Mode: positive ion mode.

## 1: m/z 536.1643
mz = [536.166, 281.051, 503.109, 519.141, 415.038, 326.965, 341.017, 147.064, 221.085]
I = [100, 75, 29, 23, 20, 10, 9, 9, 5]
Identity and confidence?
Reads as siloxane background ion. Observed at 7.0 min.

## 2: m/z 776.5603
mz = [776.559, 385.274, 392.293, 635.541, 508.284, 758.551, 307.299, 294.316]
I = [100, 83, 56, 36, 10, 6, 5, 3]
assignment = ["precursor", "C25H37O3+", "", "C43H71O3+", "C27H43NO6P+", "C45H77NO6P+ (loss of H2O)", "C21H39O+", "C20H40N+"]
Which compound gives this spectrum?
A weak lead: PE O-40:7, C45H78NO7P, [M+H]+. Observed at 7.2 min.

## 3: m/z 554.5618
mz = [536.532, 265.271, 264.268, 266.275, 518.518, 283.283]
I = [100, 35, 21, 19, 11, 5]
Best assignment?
Best ion formula, uncertain: C34H72N3O2+. Another ion of the same compound would help confirm this. Observed at 7.2 min.

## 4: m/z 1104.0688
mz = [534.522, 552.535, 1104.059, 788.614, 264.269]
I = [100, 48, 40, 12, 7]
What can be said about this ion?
Best ion formula, uncertain: C70H139N2O6+. Much of the strong signal is not assigned to this ion. Observed at 7.3 min.

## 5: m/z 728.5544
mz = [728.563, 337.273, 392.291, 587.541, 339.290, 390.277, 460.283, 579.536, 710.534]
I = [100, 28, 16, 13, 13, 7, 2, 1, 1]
assignment = ["precursor", "C21H37O3+", "", "C39H71O3+", "C21H39O3+", "", "C23H43NO6P+", "C37H71O4+", ""]
Annotation?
A weak lead: PE O-36:3, C41H78NO7P, [M+H]+. Observed at 7.3 min.

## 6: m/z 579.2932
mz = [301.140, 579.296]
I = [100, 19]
assignment = ["C16H22NaO4+", "precursor"]
Identity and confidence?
Best ion formula, uncertain: C32H44NaO8+. A better scan would help confirm this. Observed at 7.5 min.

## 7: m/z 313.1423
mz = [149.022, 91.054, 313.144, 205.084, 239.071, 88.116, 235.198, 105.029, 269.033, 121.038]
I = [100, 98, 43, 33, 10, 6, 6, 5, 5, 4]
assignment = ["C8H5O3+", "C7H7+", "precursor", "C12H13O3+", "C15H11O3+ (loss of C4H10O)", "", "", "", "", ""]
Annotation?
[M+H]+ of C19H20O4; probably Benzyl butyl phthalate, CCCCOC(=O)c1ccccc1C(=O)OCc1ccccc1 or a near isomer. Observed at 7.5 min.
Possible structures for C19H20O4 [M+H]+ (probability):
Benzyl butyl phthalate, CCCCOC(=O)c1ccccc1C(=O)OCc1ccccc1 (0.71)
other (0.29)

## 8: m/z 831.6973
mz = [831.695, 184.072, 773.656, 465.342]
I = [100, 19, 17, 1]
assignment = ["precursor", "C5H15NO4P+", "C44H90N2O6P+ (loss of C3H6O)", "C23H50N2O5P+"]
What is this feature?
Likely formula C47H95N2O7P ([M+H]+, ion C47H96N2O7P+). Observed at 7.5 min.

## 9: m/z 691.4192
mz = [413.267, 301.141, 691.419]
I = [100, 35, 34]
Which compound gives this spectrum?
Best ion formula, uncertain: C40H60NaO8+. A better scan would help confirm this. Observed at 7.6 min.

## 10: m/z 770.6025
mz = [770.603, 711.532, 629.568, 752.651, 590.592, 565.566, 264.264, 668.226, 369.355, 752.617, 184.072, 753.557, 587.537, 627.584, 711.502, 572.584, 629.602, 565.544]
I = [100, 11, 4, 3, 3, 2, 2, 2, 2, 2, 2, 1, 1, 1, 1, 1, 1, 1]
assignment = ["precursor", "C39H77NaO7P+ (loss of C3H9N)", "", "", "", "", "C16H35NNa+", "", "", "", "", "", "", "C39H80O3P+", "", "", "", ""]
Identity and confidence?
Likely formula C42H86NO7P ([M+Na]+, ion C42H86NNaO7P+). Likely class: Glycerophospholipids. Observed at 7.6 min.

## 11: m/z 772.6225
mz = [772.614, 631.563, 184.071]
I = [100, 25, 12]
assignment = ["precursor", "C41H75O4+", ""]
Identity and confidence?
Best ion formula, uncertain: C44H87NO7P+. Observed at 7.6 min.

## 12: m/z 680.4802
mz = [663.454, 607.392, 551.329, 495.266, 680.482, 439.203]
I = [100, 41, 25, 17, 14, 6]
assignment = ["C42H64O4P+ (loss of NH3)", "C38H56O4P+ (loss of C4H11N)", "C34H48O4P+", "C30H40O4P+", "precursor", "C26H32O4P+"]
What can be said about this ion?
Tentatively Tris(2,4-di-tert-butylphenyl)phosphate, CC(C)(C)c1ccc(OP(=O)(Oc2ccc(C(C)(C)C)cc2C(C)(C)C)Oc2ccc(C(C)(C)C)cc2C(C)(C)C)c(C(C)(C)C)c1 (C42H63O4P, [M+NH4]+). Observed at 7.6 min.
Possible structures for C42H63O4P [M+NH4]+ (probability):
Tris(2,4-di-tert-butylphenyl)phosphate, CC(C)(C)c1ccc(OP(=O)(Oc2ccc(C(C)(C)C)cc2C(C)(C)C)Oc2ccc(C(C)(C)C)cc2C(C)(C)C)c(C(C)(C)C)c1 (0.61)
tris(3,5-ditert-butylphenyl) phosphate, CC(C)(C)c1cc(OP(=O)(Oc2cc(C(C)(C)C)cc(C(C)(C)C)c2)Oc2cc(C(C)(C)C)cc(C(C)(C)C)c2)cc(C(C)(C)C)c1 (0.04)
other (0.35)

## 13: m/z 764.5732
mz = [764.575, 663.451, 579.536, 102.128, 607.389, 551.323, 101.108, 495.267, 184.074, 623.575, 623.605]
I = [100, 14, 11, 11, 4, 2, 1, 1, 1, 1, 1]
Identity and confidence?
Small ions: 102.128 C6H16N+, 101.108 C5H13N2+. Formula: undetermined. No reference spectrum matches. Observed at 7.7 min.

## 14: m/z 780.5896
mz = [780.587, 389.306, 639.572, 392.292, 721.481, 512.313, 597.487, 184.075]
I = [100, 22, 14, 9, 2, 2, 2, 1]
assignment = ["precursor", "C25H41O3+", "C43H75O3+", "", "", "C27H47NO6P+", "", "C12H10NO+"]
What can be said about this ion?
A weak lead: PE O-40:5, C45H82NO7P, [M+H]+. Observed at 7.7 min.

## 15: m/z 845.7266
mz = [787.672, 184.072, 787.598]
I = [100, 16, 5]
assignment = ["C45H91N2O8+ (loss of C3H6O)", "", ""]
What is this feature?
A weak lead: HexCer 42:1;O3, C48H93NO9, [M+NH4]+. A better scan would help confirm this. Observed at 7.8 min.

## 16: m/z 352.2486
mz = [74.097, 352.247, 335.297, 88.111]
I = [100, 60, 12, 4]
assignment = ["C4H12N+", "precursor", "", ""]
Annotation?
Ion formula C20H34NO4+; adduct and structure open. A better scan would help confirm this. Observed at 7.8 min.

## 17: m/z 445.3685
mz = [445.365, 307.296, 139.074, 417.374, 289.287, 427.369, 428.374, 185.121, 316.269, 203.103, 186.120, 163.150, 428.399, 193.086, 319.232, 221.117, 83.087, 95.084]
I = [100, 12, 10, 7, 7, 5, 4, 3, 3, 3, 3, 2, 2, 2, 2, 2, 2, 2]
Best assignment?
Best ion formula, uncertain: C29H49O3+. A better scan would help confirm this. Observed at 7.8 min.

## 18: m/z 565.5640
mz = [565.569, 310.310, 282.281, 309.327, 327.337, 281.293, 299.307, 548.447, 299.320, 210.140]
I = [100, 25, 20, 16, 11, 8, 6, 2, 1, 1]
assignment = ["precursor", "C20H40NO+", "", "C20H41N2+", "C20H43N2O+", "C18H37N2+", "C18H39N2O+", "", "", ""]
Best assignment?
[M+H]+ of C36H72N2O2; probably N-[2-(hexadecanoylamino)ethyl]octadecanamide, CCCCCCCCCCCCCCCCCC(=O)NCCNC(=O)CCCCCCCCCCCCCCC or a near isomer. Likely class: Fatty Acyls. Observed at 7.8 min.
Possible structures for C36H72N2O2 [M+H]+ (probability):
N-[2-(hexadecanoylamino)ethyl]octadecanamide, CCCCCCCCCCCCCCCCCC(=O)NCCNC(=O)CCCCCCCCCCCCCCC (0.73)
other (0.27)

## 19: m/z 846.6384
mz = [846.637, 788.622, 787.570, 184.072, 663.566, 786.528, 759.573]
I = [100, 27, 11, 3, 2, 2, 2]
assignment = ["precursor", "C46H88NNaO5P+ (loss of C2H2O2)", "", "", "", "", "C46H80O6P+ (loss of C2H10NNaO)"]
Best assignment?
Likely the lipid PC O-40:4 (C48H90NO7P, [M+Na]+). A better scan would help confirm this. Observed at 7.9 min.

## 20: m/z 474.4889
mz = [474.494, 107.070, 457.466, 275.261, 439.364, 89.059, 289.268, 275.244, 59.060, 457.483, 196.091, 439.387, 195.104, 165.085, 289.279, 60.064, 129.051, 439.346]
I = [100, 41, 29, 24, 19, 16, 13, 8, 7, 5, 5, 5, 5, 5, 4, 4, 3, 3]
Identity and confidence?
Small ions: 107.070 C4H11O3+, 89.059 C4H9O2+, 59.060 C2H7N2+. Often a marker: 89.059 (polyethylene glycol unit); isomers are possible. Formula: undetermined. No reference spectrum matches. Observed at 7.9 min.

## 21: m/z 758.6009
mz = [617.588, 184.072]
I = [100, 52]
assignment = ["C41H77O3+", "C5H15NO4P+"]
Best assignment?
Best ion formula, uncertain: C43H85NO7P+. A better scan would help confirm this. Observed at 7.9 min.

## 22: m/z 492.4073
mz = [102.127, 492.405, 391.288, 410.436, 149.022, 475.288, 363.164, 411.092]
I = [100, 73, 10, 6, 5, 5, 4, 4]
assignment = ["C6H16N+", "precursor", "", "", "C8H5O3+", "", "", ""]
Which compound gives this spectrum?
Best ion formula, uncertain: C30H54NO4+. A better scan would help confirm this. Observed at 7.9 min.

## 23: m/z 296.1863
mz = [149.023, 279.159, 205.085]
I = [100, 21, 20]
assignment = ["C8H5O3+", "C16H23O4+ (loss of NH3)", ""]
Identity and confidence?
[M+NH4]+ of C16H22O4; probably Dibutyl phthalate, CCCCOC(=O)c1ccccc1C(=O)OCCCC or a near isomer. Likely class: Benzene and substituted derivatives. Observed at 8.0 min.
Possible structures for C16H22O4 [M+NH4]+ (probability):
Dibutyl phthalate, CCCCOC(=O)c1ccccc1C(=O)OCCCC (0.45)
Diisobutyl phthalate, CC(C)COC(=O)c1ccccc1C(=O)OCC(C)C (0.03)
other (0.52)

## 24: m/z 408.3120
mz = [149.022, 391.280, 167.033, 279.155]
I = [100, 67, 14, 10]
assignment = ["C8H5O3+", "C24H39O4+ (loss of NH3)", "C8H7O4+", ""]
What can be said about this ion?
Likely formula C24H38O4 ([M+NH4]+, ion C24H42NO4+). Likely class: Benzene and substituted derivatives. Observed at 8.0 min.
Possible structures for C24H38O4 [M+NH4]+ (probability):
Bis(2-ethylhexyl) terephthalate, CCCCC(CC)COC(=O)c1ccc(C(=O)OCC(CC)CCCC)cc1 (0.30)
bis(2-ethylhexyl) benzene-1,3-dicarboxylate, CCCCC(CC)COC(=O)c1cccc(C(=O)OCC(CC)CCCC)c1 (0.09)
dioctyl benzene-1,4-dicarboxylate, CCCCCCCCOC(=O)c1ccc(C(=O)OCCCCCCCC)cc1 (0.06)
bis(6-methylheptyl) benzene-1,3-dicarboxylate, CC(C)CCCCCOC(=O)c1cccc(C(=O)OCCCCCC(C)C)c1 (0.04)
dioctyl benzene-1,3-dicarboxylate, CCCCCCCCOC(=O)c1cccc(C(=O)OCCCCCCCC)c1 (0.04)
other (0.47)

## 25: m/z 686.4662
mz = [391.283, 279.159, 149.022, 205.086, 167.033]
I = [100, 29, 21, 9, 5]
assignment = ["C24H39O4+", "C16H23O4+", "C8H5O3+", "C12H13O3+", "C8H7O4+"]
What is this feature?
Best ion formula, uncertain: C40H64NO8+. Another ion of the same compound would help confirm this. Observed at 8.0 min.

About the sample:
Species: Mus musculus
Study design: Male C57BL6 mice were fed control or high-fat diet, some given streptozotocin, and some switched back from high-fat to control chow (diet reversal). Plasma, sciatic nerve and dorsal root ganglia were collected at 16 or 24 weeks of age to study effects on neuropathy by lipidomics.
Strain: C57BL/6
Treatment: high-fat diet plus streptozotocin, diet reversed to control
Time: 24 weeks of age
Material: plasma
Dataset: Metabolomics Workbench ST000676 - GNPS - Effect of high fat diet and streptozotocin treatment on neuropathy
